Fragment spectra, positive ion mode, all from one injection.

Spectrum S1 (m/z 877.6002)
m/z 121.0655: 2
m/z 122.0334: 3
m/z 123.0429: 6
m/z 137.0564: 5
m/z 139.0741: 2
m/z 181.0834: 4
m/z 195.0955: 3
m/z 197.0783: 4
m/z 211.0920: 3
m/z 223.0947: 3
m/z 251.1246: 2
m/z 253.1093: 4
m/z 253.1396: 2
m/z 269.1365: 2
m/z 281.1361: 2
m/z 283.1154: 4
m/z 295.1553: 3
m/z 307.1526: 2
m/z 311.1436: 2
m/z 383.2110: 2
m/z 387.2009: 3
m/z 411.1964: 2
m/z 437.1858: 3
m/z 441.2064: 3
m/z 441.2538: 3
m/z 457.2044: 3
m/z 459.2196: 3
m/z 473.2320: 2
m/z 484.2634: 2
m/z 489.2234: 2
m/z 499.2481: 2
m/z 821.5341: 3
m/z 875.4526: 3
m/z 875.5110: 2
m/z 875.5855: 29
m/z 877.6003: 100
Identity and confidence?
Losses from the precursor: C4H8 to 821.5341. Fragments with one fitting formula: 121.0655 C8H9O+. Formula: undetermined. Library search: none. Retention 486 s.

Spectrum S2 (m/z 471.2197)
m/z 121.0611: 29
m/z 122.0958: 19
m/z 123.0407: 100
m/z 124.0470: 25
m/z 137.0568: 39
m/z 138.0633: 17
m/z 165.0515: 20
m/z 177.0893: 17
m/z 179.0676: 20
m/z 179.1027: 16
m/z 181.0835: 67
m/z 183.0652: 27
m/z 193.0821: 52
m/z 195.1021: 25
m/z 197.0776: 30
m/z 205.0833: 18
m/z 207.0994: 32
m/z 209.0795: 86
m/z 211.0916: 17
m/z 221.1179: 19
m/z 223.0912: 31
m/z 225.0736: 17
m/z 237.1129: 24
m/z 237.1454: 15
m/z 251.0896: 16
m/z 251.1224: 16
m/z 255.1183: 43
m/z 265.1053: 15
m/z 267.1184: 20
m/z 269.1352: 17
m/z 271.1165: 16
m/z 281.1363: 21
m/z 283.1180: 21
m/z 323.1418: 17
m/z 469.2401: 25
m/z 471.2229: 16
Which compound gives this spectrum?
Fragments with one fitting formula: 122.0958 C8H12N+. Formula: undetermined. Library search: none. Retention 488 s.

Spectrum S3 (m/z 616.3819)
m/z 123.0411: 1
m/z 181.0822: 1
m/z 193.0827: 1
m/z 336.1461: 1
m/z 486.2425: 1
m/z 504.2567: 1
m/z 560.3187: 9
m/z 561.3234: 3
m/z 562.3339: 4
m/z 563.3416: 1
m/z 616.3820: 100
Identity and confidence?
Losses from the precursor: C4H8 to 560.3187. Formula candidates: C33H55NNaO8+ 0.08. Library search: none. Retention 383 s.

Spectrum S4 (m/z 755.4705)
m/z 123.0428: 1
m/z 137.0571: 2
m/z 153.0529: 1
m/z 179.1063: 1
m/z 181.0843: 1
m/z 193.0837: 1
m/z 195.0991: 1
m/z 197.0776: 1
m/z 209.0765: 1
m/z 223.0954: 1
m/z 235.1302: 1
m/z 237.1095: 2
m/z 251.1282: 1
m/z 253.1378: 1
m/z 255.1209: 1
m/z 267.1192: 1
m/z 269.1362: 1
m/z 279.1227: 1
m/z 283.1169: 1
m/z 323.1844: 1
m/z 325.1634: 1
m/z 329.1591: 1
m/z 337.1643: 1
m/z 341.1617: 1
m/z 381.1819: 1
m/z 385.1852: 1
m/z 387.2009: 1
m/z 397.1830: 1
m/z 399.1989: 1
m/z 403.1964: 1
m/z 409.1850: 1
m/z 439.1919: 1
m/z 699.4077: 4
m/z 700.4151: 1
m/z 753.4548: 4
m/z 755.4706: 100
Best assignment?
Losses from the precursor: C4H8 to 699.4077. Formula candidates: C42H68NaO10+ 0.11. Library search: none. Retention 427 s.

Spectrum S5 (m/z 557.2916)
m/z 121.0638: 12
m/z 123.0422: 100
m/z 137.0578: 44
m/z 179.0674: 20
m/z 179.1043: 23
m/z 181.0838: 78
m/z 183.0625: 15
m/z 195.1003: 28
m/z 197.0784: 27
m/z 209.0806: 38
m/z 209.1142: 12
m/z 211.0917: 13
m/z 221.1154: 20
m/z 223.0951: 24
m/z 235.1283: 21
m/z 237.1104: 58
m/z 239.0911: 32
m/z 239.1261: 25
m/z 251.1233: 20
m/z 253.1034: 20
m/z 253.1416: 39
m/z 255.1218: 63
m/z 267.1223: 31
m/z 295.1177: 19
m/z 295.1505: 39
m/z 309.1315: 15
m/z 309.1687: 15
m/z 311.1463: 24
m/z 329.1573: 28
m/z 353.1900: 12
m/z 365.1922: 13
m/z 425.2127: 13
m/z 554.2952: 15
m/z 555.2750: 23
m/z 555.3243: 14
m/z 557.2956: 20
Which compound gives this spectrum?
Formula candidates: C26H46NaO11+ 0.12. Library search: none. Retention 491 s.

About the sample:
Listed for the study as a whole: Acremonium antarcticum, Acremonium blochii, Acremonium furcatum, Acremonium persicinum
Acquired on: impact HD
Preparation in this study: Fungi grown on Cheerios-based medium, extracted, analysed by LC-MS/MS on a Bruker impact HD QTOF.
Method: LC-MS/MS, Bruker impact HD
Medium: Cheerios-based medium
Dataset: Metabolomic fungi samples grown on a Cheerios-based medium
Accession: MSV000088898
